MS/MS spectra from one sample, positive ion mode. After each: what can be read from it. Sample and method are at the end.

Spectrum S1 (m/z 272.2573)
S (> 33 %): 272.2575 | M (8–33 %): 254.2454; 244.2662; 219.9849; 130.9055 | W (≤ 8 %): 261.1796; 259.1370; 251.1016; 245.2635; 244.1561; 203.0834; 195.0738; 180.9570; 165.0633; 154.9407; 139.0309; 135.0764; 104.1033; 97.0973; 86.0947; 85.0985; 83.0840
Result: Ion formula C16H34NO2+; adduct and structure open. tR 7.8 min.

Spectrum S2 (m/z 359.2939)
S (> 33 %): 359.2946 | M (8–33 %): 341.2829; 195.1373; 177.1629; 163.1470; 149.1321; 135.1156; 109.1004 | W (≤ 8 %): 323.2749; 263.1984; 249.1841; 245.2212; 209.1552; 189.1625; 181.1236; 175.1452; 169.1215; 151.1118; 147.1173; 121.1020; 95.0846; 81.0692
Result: [M+H-H2O]+ of C24H40O3; best candidate, uncertain: Lithocholic acid, CC(CCC(=O)O)C1CCC2C3CCC4CC(O)CCC4(C)C3CCC12C. tR 7.8 min.
Peak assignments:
  81.0692 C6H9+
  95.0846 C7H11+
  109.1004 C8H13+
  135.1156 C10H15+
  149.1321 C11H17+
  151.1118 C10H15O+
  163.1470 C12H19+
  169.1215 C10H17O2+
  177.1629 C13H21+
  189.1625 C14H21+
  195.1373 C12H19O2+
  249.1841 C16H25O2+
  263.1984 C17H27O2+ (C7H12 lost)
  341.2829 C24H37O+ (H2O lost)
  359.2946 precursor
Chance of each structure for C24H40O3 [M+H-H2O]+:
  Lithocholic acid, CC(CCC(=O)O)C1CCC2C3CCC4CC(O)CCC4(C)C3CCC12C 0.52
  CC(CCC(=O)O)C1CCC2C3CCC4(O)CCCCC4(C)C3CCC12C 0.04
  CC(CCC(=O)O)C1CCC2C3CCC4CCCC(O)C4(C)C3CCC12C 0.04
  none of these 0.40

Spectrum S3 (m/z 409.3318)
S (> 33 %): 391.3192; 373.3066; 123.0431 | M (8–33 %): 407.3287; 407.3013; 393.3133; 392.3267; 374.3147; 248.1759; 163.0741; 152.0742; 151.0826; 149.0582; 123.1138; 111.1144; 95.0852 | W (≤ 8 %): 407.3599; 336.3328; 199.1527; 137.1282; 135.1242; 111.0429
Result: Tentative composition C25H45O4+. tR 7.8 min.
Peak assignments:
  95.0852 C7H11+
  111.0429 C6H7O2+
  123.0431 C7H7O2+
  149.0582 C9H9O2+
  163.0741 C10H11O2+
  373.3066 C25H41O2+ (2 H2O lost)
  374.3147 C25H42O2+•
  391.3192 C25H43O3+ (H2O lost)
  392.3267 C25H44O3+•

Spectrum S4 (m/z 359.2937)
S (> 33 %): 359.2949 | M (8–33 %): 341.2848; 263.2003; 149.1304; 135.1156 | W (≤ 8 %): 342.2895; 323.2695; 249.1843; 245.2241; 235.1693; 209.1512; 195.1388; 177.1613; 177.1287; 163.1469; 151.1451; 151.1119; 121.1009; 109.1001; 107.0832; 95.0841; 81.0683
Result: [M+H-H2O]+ of C24H40O3; best candidate, uncertain: Lithocholic acid, CC(CCC(=O)O)C1CCC2C3CCC4CC(O)CCC4(C)C3CCC12C. Class: Steroids and steroid derivatives. tR 7.8 min.
Peak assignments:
  95.0841 C7H11+
  109.1001 C8H13+
  121.1009 C9H13+
  135.1156 C10H15+
  151.1119 C10H15O+
  163.1469 C12H19+
  209.1512 C13H21O2+
  235.1693 C15H23O2+
  245.2241 C18H29+
  249.1843 C16H25O2+
  263.2003 C17H27O2+ (C7H12 lost)
  323.2695 C24H35+ (2 H2O lost)
  359.2949 precursor
Chance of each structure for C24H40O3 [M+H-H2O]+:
  Lithocholic acid, CC(CCC(=O)O)C1CCC2C3CCC4CC(O)CCC4(C)C3CCC12C 0.52
  CC(CCC(=O)O)C1CCC2C3CCC4(O)CCCCC4(C)C3CCC12C 0.04
  CC(CCC(=O)O)C1CCC2C3CCC4CCCC(O)C4(C)C3CCC12C 0.04
  none of these 0.40

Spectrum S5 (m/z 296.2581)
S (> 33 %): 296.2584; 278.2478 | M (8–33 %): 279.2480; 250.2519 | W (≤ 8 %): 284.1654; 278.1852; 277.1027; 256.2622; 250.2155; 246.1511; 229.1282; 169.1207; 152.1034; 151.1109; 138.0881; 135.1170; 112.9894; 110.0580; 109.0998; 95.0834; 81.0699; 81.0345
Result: Ion C18H34NO2+, likely [M+H]+ of C18H33NO2; structure open. tR 7.8 min.
Peak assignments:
  151.1109 C10H15O+
  250.2519 C17H32N+ (CH2O2 lost)
  278.2478 C18H32NO+ (H2O lost)
  296.2584 precursor

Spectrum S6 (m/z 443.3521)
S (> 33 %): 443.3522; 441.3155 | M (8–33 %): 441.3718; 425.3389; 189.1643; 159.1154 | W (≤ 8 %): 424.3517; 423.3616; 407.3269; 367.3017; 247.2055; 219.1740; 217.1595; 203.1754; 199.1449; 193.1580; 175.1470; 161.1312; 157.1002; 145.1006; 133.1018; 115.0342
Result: Tentative composition C29H47O3+. tR 7.8 min.

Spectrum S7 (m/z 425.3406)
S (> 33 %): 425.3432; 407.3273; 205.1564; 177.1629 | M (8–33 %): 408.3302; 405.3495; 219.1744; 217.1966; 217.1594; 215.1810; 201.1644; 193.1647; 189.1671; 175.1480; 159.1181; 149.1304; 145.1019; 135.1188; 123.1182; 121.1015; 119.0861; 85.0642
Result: Losses from the precursor: H2O to 407.3273. By mass alone: 121.1015 C9H13+. Formula: undetermined. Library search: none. tR 7.8 min.

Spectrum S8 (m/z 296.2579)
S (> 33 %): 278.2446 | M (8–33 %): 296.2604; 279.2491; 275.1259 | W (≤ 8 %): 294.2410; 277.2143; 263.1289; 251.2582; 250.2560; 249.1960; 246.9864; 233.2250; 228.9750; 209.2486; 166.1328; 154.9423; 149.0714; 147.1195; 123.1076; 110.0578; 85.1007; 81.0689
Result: Ion C18H34NO2+, likely [M+H]+ of C18H33NO2; structure open. tR 7.8 min.
Peak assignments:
  81.0689 C6H9+
  85.1007 C6H13+
  278.2446 C18H32NO+ (H2O lost)

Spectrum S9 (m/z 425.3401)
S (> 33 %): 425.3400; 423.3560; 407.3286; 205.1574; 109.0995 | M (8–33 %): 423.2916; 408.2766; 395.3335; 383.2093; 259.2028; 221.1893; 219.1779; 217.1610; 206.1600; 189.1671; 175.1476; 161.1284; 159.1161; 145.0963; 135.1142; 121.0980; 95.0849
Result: Tentative composition C29H45O2+. A better scan would help confirm this. tR 7.8 min.

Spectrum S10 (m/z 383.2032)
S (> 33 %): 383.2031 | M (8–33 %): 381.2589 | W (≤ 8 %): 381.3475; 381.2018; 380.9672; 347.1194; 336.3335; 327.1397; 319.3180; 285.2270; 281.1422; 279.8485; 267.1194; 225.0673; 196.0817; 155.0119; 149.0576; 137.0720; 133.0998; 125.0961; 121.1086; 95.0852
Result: Tentative composition C18H32NaO7+. tR 7.9 min.

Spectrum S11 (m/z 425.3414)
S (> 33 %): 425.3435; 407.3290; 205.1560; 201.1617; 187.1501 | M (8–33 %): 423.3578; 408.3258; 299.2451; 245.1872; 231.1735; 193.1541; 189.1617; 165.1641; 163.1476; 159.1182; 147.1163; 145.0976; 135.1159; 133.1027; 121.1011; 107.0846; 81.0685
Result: Losses from the precursor: H2O to 407.3290. By mass alone: 163.1476 C12H19+, 147.1163 C11H15+, 135.1159 C10H15+, 121.1011 C9H13+, 107.0846 C8H11+. Formula: undetermined. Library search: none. tR 7.9 min.

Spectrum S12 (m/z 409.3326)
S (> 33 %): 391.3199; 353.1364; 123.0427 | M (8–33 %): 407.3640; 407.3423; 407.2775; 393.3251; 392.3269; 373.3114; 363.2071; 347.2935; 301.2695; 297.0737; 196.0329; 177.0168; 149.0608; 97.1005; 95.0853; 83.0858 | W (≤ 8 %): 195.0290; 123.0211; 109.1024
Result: Tentative composition C25H45O4+. A better scan would help confirm this. tR 7.9 min.
Peak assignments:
  83.0858 C6H11+
  95.0853 C7H11+
  97.1005 C7H13+
  123.0427 C7H7O2+
  347.2935 C23H39O2+ (C2H6O2 lost)
  391.3199 C25H43O3+ (H2O lost)
  392.3269 C25H44O3+•

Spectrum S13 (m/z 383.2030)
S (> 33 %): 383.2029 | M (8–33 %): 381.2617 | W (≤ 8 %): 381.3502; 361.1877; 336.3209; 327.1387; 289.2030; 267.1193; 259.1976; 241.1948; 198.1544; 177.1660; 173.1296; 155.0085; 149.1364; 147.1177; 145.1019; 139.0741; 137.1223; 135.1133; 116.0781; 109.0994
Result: Tentative composition C18H32NaO7+. tR 7.9 min.

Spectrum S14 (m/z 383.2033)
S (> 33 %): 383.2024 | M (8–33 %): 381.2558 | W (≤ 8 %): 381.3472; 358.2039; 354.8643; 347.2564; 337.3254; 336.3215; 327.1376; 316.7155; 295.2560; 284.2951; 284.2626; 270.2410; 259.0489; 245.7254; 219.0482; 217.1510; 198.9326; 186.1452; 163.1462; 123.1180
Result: Tentative composition C18H32NaO7+. A better scan would help confirm this. tR 7.9 min.

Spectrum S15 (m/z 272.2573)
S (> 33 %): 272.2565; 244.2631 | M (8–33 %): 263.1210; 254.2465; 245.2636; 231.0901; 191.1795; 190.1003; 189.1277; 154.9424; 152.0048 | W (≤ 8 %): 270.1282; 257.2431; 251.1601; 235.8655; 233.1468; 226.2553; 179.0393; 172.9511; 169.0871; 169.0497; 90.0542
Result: Ion formula C16H34NO2+; adduct and structure open. tR 7.9 min.

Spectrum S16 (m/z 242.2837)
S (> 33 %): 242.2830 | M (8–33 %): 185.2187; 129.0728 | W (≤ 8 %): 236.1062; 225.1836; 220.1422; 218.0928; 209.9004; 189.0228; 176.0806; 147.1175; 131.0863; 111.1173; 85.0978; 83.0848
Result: Tentative composition C16H36N+. tR 7.9 min.

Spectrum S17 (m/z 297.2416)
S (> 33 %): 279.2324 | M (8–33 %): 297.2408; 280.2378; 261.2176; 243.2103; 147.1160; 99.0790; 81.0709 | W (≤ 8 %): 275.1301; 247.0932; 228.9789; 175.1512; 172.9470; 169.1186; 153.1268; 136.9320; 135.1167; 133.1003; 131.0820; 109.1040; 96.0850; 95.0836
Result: Ion formula C18H33O3+; adduct and structure open. A better scan would help confirm this. tR 7.9 min.

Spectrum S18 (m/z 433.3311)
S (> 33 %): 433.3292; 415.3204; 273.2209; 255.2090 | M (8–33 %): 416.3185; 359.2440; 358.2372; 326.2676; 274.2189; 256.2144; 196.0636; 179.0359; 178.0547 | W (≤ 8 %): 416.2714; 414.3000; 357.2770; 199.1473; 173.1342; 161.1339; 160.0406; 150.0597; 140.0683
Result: Tentative composition C27H45O4+. A better scan would help confirm this. tR 8.0 min.
Peak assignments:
  199.1473 C15H19+
  255.2090 C19H27+
  273.2209 C19H29O+
  357.2770 C24H37O2+ (C3H8O2 lost)
  415.3204 C27H43O3+ (H2O lost)
  433.3292 precursor
Chance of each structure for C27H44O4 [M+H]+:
  Calcitetrol, C=C1C(=CC=C2CCCC3(C)C2CCC3C(C)CCC(O)C(C)(C)O)CC(O)CC1O 0.18
  CC1COC(C2(O)OC3CC4C5CCC6CC(O)CCC6(C)C5CCC4(C)C3C2C)C1 0.07
  CC1COC2(OC3CC4C5CCC6CC(O)CCC6(C)C5CCC4(C)C3C2C)C1CO 0.03
  none of these 0.72

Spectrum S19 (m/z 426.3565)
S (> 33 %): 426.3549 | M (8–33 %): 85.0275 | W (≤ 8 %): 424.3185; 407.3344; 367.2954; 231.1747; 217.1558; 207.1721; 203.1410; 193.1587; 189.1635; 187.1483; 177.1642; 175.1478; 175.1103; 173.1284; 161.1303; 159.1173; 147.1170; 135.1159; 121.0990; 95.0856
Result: Tentative composition C25H48NO4+. tR 8.0 min.
Peak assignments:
  85.0275 C4H5O2+
  95.0856 C7H11+
  135.1159 C10H15+
  147.1170 C11H15+
  175.1103 C12H15O+
  175.1478 C13H19+
  187.1483 C14H19+
  189.1635 C14H21+
  193.1587 C13H21O+
  203.1410 C14H19O+
  207.1721 C14H23O+
  407.3344 C25H45NO3+•
  426.3549 precursor

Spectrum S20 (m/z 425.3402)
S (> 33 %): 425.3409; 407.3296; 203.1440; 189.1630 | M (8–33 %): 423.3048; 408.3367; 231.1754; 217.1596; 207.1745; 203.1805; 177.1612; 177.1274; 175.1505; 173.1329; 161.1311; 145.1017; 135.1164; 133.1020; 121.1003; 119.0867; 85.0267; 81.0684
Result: Tentative composition C29H45O2+. A better scan would help confirm this. tR 8.0 min.

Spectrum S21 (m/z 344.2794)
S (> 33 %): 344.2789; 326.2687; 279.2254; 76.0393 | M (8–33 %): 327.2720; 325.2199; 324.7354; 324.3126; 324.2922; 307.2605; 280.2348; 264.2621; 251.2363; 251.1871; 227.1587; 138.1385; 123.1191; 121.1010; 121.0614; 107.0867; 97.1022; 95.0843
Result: Ion formula C19H38NO4+; adduct and structure open. tR 8.0 min.

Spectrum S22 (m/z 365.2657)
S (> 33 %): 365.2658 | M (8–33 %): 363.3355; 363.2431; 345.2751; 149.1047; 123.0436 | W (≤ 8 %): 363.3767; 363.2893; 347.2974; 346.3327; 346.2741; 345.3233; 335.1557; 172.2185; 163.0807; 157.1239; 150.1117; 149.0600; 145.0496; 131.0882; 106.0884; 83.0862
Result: By mass alone: 150.1117 C6H16NO3+. Formula: undetermined. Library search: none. tR 8.0 min.

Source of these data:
Source: Mus musculus
Instrument: Bruker impact HD (Q-TOF)
Preparation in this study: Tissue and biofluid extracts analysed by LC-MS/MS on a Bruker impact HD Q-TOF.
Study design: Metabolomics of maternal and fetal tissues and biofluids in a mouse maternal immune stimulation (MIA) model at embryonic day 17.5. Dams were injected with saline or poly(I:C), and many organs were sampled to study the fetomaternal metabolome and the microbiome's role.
Material: feces
Treatment: poly(I:C) (maternal immune stimulation)
Time: embryonic day 17.5
Data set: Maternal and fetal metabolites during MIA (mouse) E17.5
